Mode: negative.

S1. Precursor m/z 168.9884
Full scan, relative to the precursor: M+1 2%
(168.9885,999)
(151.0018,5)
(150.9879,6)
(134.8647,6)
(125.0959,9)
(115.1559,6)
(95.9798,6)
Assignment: Likely inorganic or metal-containing ion. This scan alone may not settle the call. Observed at 2.8 min. Energy setting: 30.

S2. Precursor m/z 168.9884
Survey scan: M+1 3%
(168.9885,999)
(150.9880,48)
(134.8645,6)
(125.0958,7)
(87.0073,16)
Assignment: Likely inorganic or metal-containing ion. Observed at 1.6 min. Energy setting: 30.

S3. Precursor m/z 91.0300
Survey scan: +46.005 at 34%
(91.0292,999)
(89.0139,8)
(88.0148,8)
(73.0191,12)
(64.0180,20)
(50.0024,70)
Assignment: Likely formula C5H4N2 ([M-H]-, ion C5H3N2-). This scan alone may not settle the call. Observed at 3.4 min. Energy setting: 30.
Annotated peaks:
  50.0024 C3N- loss of C2H3N
  64.0180 C4H2N- loss of HCN
  91.0292 precursor
Chance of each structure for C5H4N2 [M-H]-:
  Pyrrole-2-carbonitrile, N#Cc1ccc[nH]1, p=0.17
  1H-pyrrole-3-carbonitrile, N#Cc1cc[nH]c1, p=0.04
  pent-2-enedinitrile, N#CC=CCC#N, p=0.04
  none of these, p=0.75

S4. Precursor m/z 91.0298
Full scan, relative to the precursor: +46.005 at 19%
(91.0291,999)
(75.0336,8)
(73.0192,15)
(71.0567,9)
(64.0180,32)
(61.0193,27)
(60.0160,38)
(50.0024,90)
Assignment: Likely formula C5H4N2 ([M-H]-, ion C5H3N2-). This scan alone may not settle the call. Observed at 3.5 min. Energy setting: 30.
Annotated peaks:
  50.0024 C3N- loss of C2H3N
  64.0180 C4H2N- loss of HCN
  91.0291 precursor
Chance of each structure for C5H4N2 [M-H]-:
  Pyrrole-2-carbonitrile, N#Cc1ccc[nH]1, p=0.17
  1H-pyrrole-3-carbonitrile, N#Cc1cc[nH]c1, p=0.04
  pent-2-enedinitrile, N#CC=CCC#N, p=0.04
  none of these, p=0.75

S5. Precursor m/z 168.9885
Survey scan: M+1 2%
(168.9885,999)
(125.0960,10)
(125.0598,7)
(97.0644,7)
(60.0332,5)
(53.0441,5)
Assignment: Likely inorganic or metal-containing ion. This scan alone may not settle the call. Observed at 3.3 min. Energy setting: 30.

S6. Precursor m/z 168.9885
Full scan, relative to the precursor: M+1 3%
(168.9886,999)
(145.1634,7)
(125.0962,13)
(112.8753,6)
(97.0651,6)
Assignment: Likely inorganic or metal-containing ion. This scan alone may not settle the call. Observed at 3.6 min. Energy setting: 30.

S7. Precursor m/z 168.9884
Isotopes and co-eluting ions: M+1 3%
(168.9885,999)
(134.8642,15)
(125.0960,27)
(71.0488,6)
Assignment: Likely inorganic or metal-containing ion. This scan alone may not settle the call. Observed at 1.1 min. Energy setting: 30.

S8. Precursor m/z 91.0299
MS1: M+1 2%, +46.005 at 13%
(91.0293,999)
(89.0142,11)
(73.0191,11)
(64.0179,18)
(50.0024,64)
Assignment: Best ion formula, uncertain: C5H3N2-. Observed at 3.3 min. Energy setting: 30.
Annotated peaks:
  50.0024 C3N- loss of C2H3N
  64.0179 C4H2N- loss of HCN
  91.0293 precursor
Chance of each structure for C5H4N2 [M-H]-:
  Pyrrole-2-carbonitrile, N#Cc1ccc[nH]1, p=0.32
  pent-2-enedinitrile, N#CC=CCC#N, p=0.05
  1H-pyrrole-3-carbonitrile, N#Cc1cc[nH]c1, p=0.04
  none of these, p=0.59

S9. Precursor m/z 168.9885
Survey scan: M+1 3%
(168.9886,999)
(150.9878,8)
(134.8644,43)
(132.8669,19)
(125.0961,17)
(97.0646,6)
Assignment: Likely inorganic or metal-containing ion. Observed at 2.4 min. Energy setting: 30.

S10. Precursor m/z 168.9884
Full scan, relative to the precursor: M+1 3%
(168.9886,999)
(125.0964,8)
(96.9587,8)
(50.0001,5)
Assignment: Likely inorganic or metal-containing ion. This scan alone may not settle the call. Observed at 3.2 min. Energy setting: 30.

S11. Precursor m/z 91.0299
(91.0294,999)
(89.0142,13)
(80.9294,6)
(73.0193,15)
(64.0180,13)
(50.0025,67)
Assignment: Best ion formula, uncertain: C5H3N2-. The spectrum may be mixed. Observed at 2.8 min. Energy setting: 30.
Annotated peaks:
  50.0025 C3N- loss of C2H3N
  64.0180 C4H2N- loss of HCN
  91.0294 precursor
Chance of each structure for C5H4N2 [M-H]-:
  Pyrrole-2-carbonitrile, N#Cc1ccc[nH]1, p=0.32
  pent-2-enedinitrile, N#CC=CCC#N, p=0.05
  1H-pyrrole-3-carbonitrile, N#Cc1cc[nH]c1, p=0.04
  none of these, p=0.59

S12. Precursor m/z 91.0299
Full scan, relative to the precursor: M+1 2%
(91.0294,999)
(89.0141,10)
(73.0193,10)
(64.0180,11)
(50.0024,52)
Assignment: Best ion formula, uncertain: C5H3N2-. Observed at 3.2 min. Energy setting: 30.
Annotated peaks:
  50.0024 C3N- loss of C2H3N
  64.0180 C4H2N- loss of HCN
  91.0294 precursor
Chance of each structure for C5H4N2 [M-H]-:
  Pyrrole-2-carbonitrile, N#Cc1ccc[nH]1, p=0.32
  pent-2-enedinitrile, N#CC=CCC#N, p=0.05
  1H-pyrrole-3-carbonitrile, N#Cc1cc[nH]c1, p=0.04
  none of these, p=0.59

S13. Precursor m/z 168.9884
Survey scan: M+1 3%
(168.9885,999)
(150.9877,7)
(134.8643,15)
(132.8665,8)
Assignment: Likely inorganic or metal-containing ion. Observed at 2.6 min. Energy setting: 30.

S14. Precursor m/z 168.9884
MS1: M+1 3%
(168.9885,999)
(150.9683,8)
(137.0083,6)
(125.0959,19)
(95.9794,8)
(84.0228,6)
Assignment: Likely inorganic or metal-containing ion. This scan alone may not settle the call. Observed at 3.7 min. Energy setting: 30.

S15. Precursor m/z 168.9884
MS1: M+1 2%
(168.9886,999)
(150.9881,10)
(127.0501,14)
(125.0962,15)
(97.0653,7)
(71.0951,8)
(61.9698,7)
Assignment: Likely inorganic or metal-containing ion. This scan alone may not settle the call. Observed at 3.9 min. Energy setting: 30.

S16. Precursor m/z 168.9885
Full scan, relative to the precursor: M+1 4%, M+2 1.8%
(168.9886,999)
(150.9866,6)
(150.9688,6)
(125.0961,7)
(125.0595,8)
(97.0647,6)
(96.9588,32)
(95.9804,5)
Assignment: Likely inorganic or metal-containing ion. Observed at 3.4 min. Energy setting: 30.

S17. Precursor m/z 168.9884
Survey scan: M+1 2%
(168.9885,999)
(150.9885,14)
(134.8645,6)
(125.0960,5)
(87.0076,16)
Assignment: Likely inorganic or metal-containing ion. Observed at 1.7 min. Energy setting: 30.

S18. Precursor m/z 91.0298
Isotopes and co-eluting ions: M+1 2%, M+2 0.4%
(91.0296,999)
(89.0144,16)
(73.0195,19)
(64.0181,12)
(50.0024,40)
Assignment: Best ion formula, uncertain: C5H3N2-. Observed at 3.1 min. Energy setting: 30.
Annotated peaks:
  50.0024 C3N- loss of C2H3N
  64.0181 C4H2N- loss of HCN
  91.0296 precursor
Chance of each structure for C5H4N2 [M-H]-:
  Pyrrole-2-carbonitrile, N#Cc1ccc[nH]1, p=0.26
  pent-2-enedinitrile, N#CC=CCC#N, p=0.06
  1H-pyrrole-3-carbonitrile, N#Cc1cc[nH]c1, p=0.05
  none of these, p=0.63

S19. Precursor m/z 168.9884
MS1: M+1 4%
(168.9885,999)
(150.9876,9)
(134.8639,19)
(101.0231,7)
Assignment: Likely inorganic or metal-containing ion. This scan alone may not settle the call. Observed at 2.5 min. Energy setting: 30.

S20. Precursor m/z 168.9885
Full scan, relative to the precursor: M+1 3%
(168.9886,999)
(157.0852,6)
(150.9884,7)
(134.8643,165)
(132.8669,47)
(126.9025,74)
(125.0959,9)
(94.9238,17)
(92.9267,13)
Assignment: Likely inorganic or metal-containing ion. Observed at 2.1 min. Energy setting: 30.

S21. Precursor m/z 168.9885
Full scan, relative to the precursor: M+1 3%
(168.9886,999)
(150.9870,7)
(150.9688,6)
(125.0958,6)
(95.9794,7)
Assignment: Likely inorganic or metal-containing ion. Observed at 2.9 min. Energy setting: 30.

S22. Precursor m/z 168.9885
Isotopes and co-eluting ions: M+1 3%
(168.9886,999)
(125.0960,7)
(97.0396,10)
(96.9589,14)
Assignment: Likely inorganic or metal-containing ion. This scan alone may not settle the call. Observed at 3.5 min. Energy setting: 30.

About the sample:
Organism or sample type: Homo sapiens
Instrument: Thermo Q Exactive Plus Orbitrap
This injection: genotype: doxycycline-inducible NRF2 knockdown (shNRF2); time: end of labelling (14.5 h); strain: A549; method: HILIC amide, negative mode, 1,2-13C-glucose labelling; material: cell culture medium; cell type: shNRF2-Luciferase
Dataset: NRF2 supports non-small cell lung cancer growth independently of CBP/p300-enhanced glutathione synthesis: Using 1,2-13C-glucose to measure PPP Flux in A549 cells (Part 3 of 3)
